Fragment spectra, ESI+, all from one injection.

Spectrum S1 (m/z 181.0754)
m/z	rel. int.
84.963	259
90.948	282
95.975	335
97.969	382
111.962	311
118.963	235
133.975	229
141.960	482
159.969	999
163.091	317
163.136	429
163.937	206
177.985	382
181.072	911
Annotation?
Likely inorganic or metal-containing ion. A better scan would help confirm this. Retention time: 67 s.

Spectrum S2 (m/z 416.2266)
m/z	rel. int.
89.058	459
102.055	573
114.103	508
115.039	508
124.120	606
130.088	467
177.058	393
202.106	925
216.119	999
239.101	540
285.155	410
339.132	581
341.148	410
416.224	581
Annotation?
Small ions: 130.088 C6H12NO2+, 115.039 C5H7O3+, 102.055 C4H8NO2+, 89.058 C4H9O2+. Often a marker: 89.058 (polyethylene glycol unit); isomers are possible. Retention time: 159 s.

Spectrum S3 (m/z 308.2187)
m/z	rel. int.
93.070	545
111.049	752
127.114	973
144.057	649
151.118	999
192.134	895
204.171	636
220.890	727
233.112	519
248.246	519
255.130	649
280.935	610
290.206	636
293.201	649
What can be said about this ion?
Mass differences fit H2O to 290.206. Small ions: 93.070 C7H9+. Retention time: 232 s.

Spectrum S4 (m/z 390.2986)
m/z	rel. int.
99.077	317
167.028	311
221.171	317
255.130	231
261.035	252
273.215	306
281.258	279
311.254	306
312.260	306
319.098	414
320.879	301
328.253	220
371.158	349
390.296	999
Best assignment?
Best ion formula, uncertain: C22H41NNaO3+. This ion alone may not settle the call. Much of the strong signal is not assigned to this ion. Retention time: 396 s.

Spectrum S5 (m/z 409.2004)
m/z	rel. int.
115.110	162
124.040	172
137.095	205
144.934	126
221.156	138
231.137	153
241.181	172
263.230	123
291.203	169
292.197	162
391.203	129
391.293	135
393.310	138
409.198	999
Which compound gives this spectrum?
Small ions: 124.040 C6H6NO2+. Retention time: 424 s.

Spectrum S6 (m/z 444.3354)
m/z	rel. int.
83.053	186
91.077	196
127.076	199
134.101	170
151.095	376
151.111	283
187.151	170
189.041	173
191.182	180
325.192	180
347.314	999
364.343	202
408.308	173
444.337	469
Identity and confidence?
Small ions: 127.076 C7H11O2+. Retention time: 424 s.

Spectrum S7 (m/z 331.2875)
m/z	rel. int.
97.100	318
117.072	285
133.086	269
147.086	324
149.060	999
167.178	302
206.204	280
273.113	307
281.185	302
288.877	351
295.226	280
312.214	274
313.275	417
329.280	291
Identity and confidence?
Best ion formula, uncertain: C19H39O4+. A better scan would help confirm this. Much of the strong signal is not assigned to this ion. Retention time: 450 s.

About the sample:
Sample origin: Homo sapiens
Instrument: maXis
Time: week 9
Treatment: personal products resumed
Clinical group: healthy
Method: C18 positive ESI, maXis Q-TOF
Material: skin swab, Foot
Project: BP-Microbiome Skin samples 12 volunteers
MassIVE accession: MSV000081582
